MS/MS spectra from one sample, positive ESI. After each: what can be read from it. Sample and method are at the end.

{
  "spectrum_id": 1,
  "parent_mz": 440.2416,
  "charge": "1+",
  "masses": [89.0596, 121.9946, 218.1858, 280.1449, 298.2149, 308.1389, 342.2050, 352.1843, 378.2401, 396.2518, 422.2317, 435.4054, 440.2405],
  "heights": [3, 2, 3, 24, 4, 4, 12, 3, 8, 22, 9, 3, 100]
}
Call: Ion C24H35NNaO5+, likely [M+Na]+ of C24H35NO5; structure open. Estimated probability 0.97. RT = 7.9 min.
Peak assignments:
298.2149 = C18H29NNaO+
308.1389 = C18H21NaO3+•
378.2401 = C23H33NNaO2+
396.2518 = C23H35NNaO3+
422.2317 = C24H33NNaO4+
440.2405 = C24H35NNaO5+ precursor

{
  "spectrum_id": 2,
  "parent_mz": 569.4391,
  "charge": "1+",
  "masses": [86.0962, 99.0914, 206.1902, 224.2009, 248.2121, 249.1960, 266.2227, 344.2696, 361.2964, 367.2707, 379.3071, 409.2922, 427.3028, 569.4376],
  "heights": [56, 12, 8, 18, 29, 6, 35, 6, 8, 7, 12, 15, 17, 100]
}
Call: By mass alone: 99.0914 C5H11N2+, 86.0962 C5H12N+. Formula candidates: C29H57N6O5+ (100% of fragment height). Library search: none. RT = 8.0 min

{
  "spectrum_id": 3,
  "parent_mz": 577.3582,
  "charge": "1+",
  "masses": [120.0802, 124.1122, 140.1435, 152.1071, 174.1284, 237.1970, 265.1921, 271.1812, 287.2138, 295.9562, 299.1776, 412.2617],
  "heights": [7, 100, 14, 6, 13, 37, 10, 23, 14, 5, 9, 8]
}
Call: By mass alone: 174.1284 C12H16N+, 152.1071 C9H14NO+, 140.1435 C9H18N+, 124.1122 C8H14N+, 120.0802 C8H10N+. Formula: undetermined. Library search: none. RT = 8.0 min

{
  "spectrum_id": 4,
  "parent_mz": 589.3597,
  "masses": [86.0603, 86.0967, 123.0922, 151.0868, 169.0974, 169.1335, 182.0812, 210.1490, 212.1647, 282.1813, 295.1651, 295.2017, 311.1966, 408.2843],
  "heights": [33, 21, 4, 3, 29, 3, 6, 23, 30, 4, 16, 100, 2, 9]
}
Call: Ion formula probably C31H49N4O7+. This ion alone may not settle the call. Estimated probability 0.78. RT = 8.1 min.
Peak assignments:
86.0603 = C4H8NO+
86.0967 = C5H12N+
169.0974 = C8H13N2O2+
182.0812 = C9H12NO3+
210.1490 = C12H20NO2+
212.1647 = C12H22NO2+
282.1813 = C14H24N3O3+
295.1651 = C15H23N2O4+
295.2017 = C16H27N2O3+
408.2843 = C22H38N3O4+

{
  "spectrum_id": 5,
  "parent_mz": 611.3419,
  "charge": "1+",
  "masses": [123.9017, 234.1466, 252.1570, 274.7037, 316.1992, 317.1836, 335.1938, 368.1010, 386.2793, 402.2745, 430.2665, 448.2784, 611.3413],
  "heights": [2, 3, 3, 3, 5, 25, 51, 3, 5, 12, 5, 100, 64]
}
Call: Ion formula probably C31H48N4NaO7+. Estimated probability 0.79. RT = 8.2 min.
Peak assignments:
316.1992 = C16H27N3NaO2+
430.2665 = C22H37N3NaO4+
448.2784 = C22H39N3NaO5+
611.3413 = C31H48N4NaO7+ precursor

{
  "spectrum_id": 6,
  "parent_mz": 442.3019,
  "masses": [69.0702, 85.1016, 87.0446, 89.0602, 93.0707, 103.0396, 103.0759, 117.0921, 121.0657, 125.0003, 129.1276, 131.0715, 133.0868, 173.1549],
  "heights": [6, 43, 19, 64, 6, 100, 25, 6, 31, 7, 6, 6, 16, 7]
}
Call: Tentatively CCCCCCOCCOCCOCCOCCOCCOCCOCC(=O)O (C20H40O9, [M+NH4]+). Estimated probability 0.54. RT = 8.2 min.
Chance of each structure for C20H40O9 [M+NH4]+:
CCCCCCOCCOCCOCCOCCOCCOCCOCC(=O)O: 0.54
other: 0.46
Peak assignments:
69.0702 = C5H9+
85.1016 = C6H13+
87.0446 = C4H7O2+
89.0602 = C4H9O2+
93.0707 = C7H9+
103.0396 = C4H7O3+
103.0759 = C5H11O2+
121.0657 = C8H9O+
129.1276 = C8H17O+
133.0868 = C6H13O3+

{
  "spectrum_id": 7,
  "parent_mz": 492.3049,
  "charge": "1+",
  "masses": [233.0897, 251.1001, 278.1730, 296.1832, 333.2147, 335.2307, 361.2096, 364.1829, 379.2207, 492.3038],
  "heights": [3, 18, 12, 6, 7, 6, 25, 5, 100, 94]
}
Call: Ion formula probably C24H43N3NaO6+. Estimated probability 0.64. RT = 8.2 min.
Peak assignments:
251.1001 = C10H16N2NaO4+
278.1730 = C14H25NNaO3+
296.1832 = C14H27NNaO4+
333.2147 = C17H30N2NaO3+
335.2307 = C17H32N2NaO3+
361.2096 = C18H30N2NaO4+
364.1829 = C16H27N3NaO5+
379.2207 = C18H32N2NaO5+
492.3038 = C24H43N3NaO6+ precursor

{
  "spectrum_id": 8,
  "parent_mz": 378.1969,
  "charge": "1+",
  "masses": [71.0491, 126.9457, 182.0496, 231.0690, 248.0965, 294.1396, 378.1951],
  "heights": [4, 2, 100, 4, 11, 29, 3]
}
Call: Formula: undetermined. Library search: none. RT = 8.3 min

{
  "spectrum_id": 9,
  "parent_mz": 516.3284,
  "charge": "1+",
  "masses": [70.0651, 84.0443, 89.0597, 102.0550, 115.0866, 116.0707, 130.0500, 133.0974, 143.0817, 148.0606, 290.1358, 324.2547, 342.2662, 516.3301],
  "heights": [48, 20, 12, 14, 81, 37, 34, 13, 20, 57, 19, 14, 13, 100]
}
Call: Ion formula probably C25H46N3O8+. Estimated probability 0.58. RT = 8.3 min.
Peak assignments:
70.0651 = C4H8N+
84.0443 = C4H6NO+
89.0597 = C4H9O2+
102.0550 = C4H8NO2+
115.0866 = C5H11N2O+
116.0707 = C5H10NO2+
130.0500 = C5H8NO3+
133.0974 = C5H13N2O2+
143.0817 = C6H11N2O2+
148.0606 = C5H10NO4+
290.1358 = C11H20N3O6+
324.2547 = C19H34NO3+
342.2662 = C22H34N2O+•
516.3301 = C25H46N3O8+ precursor

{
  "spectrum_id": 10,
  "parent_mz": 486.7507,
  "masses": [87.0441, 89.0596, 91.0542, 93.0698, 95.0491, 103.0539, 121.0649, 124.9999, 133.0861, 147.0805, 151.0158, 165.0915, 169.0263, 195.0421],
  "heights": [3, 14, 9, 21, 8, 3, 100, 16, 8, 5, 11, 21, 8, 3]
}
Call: By mass alone: 165.0915 C10H13O2+, 133.0861 C6H13O3+, 121.0649 C8H9O+, 95.0491 C6H7O+, 93.0698 C7H9+, 91.0542 C7H7+, 89.0596 C4H9O2+. Formula: undetermined. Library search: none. RT = 8.4 min

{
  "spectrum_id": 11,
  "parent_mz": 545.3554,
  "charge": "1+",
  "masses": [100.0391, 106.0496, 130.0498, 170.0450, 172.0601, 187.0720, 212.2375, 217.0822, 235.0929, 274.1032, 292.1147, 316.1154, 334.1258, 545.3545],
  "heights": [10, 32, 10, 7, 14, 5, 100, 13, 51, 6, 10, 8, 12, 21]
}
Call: By mass alone: 130.0498 C5H8NO3+, 106.0496 C3H8NO3+, 100.0391 C4H6NO2+. Formula: undetermined. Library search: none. RT = 8.4 min

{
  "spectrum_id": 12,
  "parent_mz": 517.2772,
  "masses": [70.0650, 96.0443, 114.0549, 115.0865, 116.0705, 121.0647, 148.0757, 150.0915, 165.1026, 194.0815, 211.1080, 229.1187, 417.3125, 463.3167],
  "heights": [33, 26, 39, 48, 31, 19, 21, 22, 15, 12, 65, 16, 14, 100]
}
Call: By mass alone: 165.1026 C9H13N2O+, 150.0915 C9H12NO+, 121.0647 C8H9O+, 116.0705 C5H10NO2+, 115.0865 C5H11N2O+, 114.0549 C5H8NO2+, 96.0443 C5H6NO+, 70.0650 C4H8N+. Formula: undetermined. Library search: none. RT = 8.4 min

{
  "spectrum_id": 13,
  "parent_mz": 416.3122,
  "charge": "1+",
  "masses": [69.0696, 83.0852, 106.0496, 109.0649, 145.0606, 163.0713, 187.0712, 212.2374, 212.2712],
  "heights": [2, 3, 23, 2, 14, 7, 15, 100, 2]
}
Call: Formula candidates: C21H42N3O5+ (82% of fragment height). Top candidate: [M+H]+ of C21H41N3O5. Under C21H42N3O5+: fragment formulas: 212.2374 C14H30N+, 187.0712 C7H11N2O4+, 163.0713 C5H11N2O4+, 145.0606 C5H9N2O3+, 106.0496 C3H8NO3+. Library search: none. RT = 8.5 min

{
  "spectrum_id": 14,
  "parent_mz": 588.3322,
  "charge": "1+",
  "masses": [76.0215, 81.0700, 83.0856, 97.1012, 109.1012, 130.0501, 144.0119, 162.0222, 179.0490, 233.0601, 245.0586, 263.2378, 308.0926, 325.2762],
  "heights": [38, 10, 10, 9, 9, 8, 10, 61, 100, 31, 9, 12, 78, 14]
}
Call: Ion C28H50N3O8S+, likely [M+H]+ of C28H49N3O8S; structure open. Estimated probability 0.87. RT = 8.5 min.
Peak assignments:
76.0215 = C2H6NS+
81.0700 = C6H9+
83.0856 = C6H11+
97.1012 = C7H13+
109.1012 = C8H13+
130.0501 = C5H8NO3+
144.0119 = C5H6NO2S+
162.0222 = C5H8NO3S+
245.0586 = C9H13N2O4S+
263.2378 = C18H31O+
325.2762 = C23H35N+•

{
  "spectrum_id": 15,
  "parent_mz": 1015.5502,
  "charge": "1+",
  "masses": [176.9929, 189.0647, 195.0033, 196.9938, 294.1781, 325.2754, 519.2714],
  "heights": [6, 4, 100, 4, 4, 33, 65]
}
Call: Probably LPG 17:1, C23H45O9P, as [2M+Na]+. This ion alone may not settle the call. Estimated probability 0.88. RT = 8.6 min.
Peak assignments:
176.9929 = C3H7NaO5P+
189.0647 = C6H15NaO3P+
195.0033 = C3H9NaO6P+
196.9938 = C4H5O9+
325.2754 = C20H37O3+

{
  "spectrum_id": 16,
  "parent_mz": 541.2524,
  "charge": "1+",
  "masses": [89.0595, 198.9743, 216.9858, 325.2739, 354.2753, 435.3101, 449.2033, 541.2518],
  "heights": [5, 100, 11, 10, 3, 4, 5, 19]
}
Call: Formula candidates: C27H38N2NaO8+ (92% of fragment height). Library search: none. RT = 8.6 min

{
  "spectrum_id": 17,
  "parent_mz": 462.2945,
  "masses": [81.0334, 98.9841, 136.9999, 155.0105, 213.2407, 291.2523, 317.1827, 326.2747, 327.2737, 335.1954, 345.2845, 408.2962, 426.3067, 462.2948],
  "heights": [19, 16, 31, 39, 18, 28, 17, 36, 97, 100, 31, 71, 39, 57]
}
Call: By mass alone: 81.0334 C5H5O+. Formula: undetermined. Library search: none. RT = 8.6 min

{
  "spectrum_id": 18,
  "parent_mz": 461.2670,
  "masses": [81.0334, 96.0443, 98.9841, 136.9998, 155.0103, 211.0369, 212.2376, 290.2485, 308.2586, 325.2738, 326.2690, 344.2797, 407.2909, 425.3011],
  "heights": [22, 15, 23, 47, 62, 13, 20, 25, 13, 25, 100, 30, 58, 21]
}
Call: Ion formula probably C23H42O7P+. This ion alone may not settle the call. RT = 8.6 min

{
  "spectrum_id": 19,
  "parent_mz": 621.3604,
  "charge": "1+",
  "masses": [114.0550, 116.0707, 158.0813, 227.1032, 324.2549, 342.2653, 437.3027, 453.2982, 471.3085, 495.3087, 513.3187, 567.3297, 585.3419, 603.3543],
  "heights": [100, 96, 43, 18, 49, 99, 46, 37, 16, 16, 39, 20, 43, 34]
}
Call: Neutral losses: 3 H2O to 567.3297. By mass alone: 158.0813 C7H12NO3+, 116.0707 C5H10NO2+, 114.0550 C5H8NO2+. Formula: undetermined. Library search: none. RT = 8.7 min

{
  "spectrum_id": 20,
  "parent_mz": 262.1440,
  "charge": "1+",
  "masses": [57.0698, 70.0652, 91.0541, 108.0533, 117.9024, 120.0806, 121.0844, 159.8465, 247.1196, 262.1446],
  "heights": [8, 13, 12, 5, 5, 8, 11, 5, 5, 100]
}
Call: Ion formula probably C15H20NO3+. Estimated probability 0.68. RT = 8.7 min.
Peak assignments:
57.0698 = C4H9+
70.0652 = C4H8N+
91.0541 = C7H7+
120.0806 = C8H10N+
247.1196 = C14H17NO3+•
262.1446 = C15H20NO3+ precursor

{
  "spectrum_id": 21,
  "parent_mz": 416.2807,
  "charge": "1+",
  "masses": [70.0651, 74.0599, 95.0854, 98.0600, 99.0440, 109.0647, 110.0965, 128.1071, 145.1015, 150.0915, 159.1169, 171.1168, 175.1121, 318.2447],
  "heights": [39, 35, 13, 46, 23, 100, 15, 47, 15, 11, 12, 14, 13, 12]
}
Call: [M+H-H2O]+ of C25H39NO5; a weak lead is CC(C=CC1CC2(CCO1)OC2C)=CCC1OC(C)C(NC(=O)C=CC(C)O)CC1C or something close to it. Estimated probability 0.50. RT = 8.7 min.
Peak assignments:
70.0651 = C4H8N+
74.0599 = C3H8NO+
95.0854 = C7H11+
98.0600 = C5H8NO+
99.0440 = C5H7O2+
109.0647 = C7H9O+
110.0965 = C7H12N+
128.1071 = C7H14NO+
145.1015 = C11H13+
150.0915 = C9H12NO+
159.1169 = C12H15+
171.1168 = C13H15+
175.1121 = C12H15O+

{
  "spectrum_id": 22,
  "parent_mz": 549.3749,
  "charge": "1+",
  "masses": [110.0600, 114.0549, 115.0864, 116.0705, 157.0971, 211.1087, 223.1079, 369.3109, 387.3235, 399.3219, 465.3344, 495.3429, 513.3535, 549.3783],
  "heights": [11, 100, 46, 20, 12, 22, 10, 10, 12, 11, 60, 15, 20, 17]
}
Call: Neutral losses: 2 H2O to 513.3535, 3 H2O to 495.3429. Formula candidates: C27H53N2O9+ (96% of fragment height). Under C27H53N2O9+: main product ions: 513.3535 C27H49N2O7+, 495.3429 C27H47N2O6+, 465.3344 C26H45N2O5+, 399.3219 C22H43N2O4+, 387.3235 C21H43N2O4+, 369.3109 C21H41N2O3+, 223.1079 C11H15N2O3+, 211.1087 C10H15N2O3+, 157.0971 C7H13N2O2+, 116.0705 C5H10NO2+, 115.0864 C5H11N2O+, 114.0549 C5H8NO2+, 110.0600 C6H8NO+. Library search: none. RT = 8.8 min

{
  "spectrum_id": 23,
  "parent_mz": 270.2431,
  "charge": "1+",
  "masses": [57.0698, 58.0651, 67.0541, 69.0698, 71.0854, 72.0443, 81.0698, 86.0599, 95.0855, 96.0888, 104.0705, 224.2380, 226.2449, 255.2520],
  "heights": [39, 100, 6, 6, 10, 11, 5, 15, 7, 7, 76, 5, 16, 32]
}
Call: Ion C16H32NO2+, likely [M+H]+ of C16H31NO2; structure open. Estimated probability 0.84. RT = 8.8 min.
Peak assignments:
57.0698 = C4H9+
58.0651 = C3H8N+
67.0541 = C5H7+
69.0698 = C5H9+
71.0854 = C5H11+
72.0443 = C3H6NO+
81.0698 = C6H9+
86.0599 = C4H8NO+
95.0855 = C7H11+
104.0705 = C4H10NO2+
224.2380 = C15H30N+

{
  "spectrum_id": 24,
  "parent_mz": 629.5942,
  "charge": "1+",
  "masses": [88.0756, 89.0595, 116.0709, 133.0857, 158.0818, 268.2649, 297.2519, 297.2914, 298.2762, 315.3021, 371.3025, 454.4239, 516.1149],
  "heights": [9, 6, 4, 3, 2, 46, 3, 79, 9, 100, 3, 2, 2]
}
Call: The ion at 315.3021 would be the monomer if this is a proton-bound dimer. By mass alone: 89.0595 C4H9O2+, 88.0756 C4H10NO+. Formula: undetermined. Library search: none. RT = 8.9 min

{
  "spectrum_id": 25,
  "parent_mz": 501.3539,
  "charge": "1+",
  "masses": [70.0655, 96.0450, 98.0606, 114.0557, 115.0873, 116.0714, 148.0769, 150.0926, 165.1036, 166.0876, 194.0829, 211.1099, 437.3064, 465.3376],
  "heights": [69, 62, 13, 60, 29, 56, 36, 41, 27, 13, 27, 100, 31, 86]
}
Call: Ion formula C26H49N2O7+; adduct and structure open. This ion alone may not settle the call. RT = 8.9 min

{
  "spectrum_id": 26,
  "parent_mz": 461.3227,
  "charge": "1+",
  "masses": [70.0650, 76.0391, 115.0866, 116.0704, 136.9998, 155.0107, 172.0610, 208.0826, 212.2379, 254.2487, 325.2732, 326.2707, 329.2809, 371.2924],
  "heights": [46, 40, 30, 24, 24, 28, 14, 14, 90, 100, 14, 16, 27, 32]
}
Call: Neutral losses: C5H8O4 to 329.2809. By mass alone: 116.0704 C5H10NO2+, 115.0866 C5H11N2O+, 76.0391 C2H6NO2+, 70.0650 C4H8N+. Formula candidates: C23H45N2O7+ (77% of fragment height). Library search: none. RT = 8.9 min

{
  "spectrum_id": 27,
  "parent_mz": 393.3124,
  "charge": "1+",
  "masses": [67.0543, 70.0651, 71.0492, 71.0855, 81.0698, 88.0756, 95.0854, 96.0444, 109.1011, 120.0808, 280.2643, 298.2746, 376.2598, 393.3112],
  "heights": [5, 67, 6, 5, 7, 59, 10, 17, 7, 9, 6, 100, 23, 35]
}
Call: Ion formula probably C23H41N2O3+. Estimated probability 0.82. RT = 8.9 min.
Peak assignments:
67.0543 = C5H7+
70.0651 = C4H8N+
71.0492 = C4H7O+
71.0855 = C5H11+
81.0698 = C6H9+
88.0756 = C4H10NO+
95.0854 = C7H11+
96.0444 = C5H6NO+
109.1011 = C8H13+
120.0808 = C8H10N+
280.2643 = C18H34NO+
298.2746 = C18H36NO2+
393.3112 = C23H41N2O3+ precursor

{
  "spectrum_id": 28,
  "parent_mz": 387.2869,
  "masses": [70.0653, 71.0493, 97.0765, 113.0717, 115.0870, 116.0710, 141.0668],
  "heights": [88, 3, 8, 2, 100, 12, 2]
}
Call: Ion formula probably C20H39N2O5+. Estimated probability 0.57. RT = 8.9 min.
Peak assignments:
70.0653 = C4H8N+
97.0765 = C5H9N2+
115.0870 = C5H11N2O+
116.0710 = C5H10NO2+

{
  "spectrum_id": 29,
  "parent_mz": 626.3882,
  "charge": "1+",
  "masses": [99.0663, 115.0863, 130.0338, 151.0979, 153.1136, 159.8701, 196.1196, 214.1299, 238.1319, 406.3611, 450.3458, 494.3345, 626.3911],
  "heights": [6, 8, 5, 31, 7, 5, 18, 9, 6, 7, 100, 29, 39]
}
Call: By mass alone: 153.1136 C7H13N4+, 151.0979 C7H11N4+, 115.0863 C5H11N2O+, 99.0663 C3H7N4+. Formula: undetermined. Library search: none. RT = 8.9 min

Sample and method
Source: Burkholderia
MS platform: Orbitrap ID-X
Study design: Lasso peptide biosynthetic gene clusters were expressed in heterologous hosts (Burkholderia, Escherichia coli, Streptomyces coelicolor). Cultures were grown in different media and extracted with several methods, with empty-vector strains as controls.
Run details: medium: M20; method: Orbitrap ID-X LC-MS/MS; extract: butanol
Title: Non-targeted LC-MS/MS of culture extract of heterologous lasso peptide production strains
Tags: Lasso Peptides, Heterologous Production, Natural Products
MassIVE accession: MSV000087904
